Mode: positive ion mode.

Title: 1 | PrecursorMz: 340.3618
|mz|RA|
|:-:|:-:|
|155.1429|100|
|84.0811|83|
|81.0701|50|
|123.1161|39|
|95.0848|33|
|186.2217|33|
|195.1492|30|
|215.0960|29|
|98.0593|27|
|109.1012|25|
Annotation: Formula candidates: C22H46NO+, score 0.33. Small ions: 109.1012 C8H13+, 84.0811 C5H10N+, 81.0701 C6H9+. It comes off at 2029 s.

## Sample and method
Mass spectrometer: maXis
Preparation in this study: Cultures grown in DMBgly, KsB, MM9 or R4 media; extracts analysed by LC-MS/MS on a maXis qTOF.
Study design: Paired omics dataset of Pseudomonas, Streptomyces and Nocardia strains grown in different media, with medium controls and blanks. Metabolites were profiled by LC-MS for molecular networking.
Sample: run type: medium control; medium: MM9
Data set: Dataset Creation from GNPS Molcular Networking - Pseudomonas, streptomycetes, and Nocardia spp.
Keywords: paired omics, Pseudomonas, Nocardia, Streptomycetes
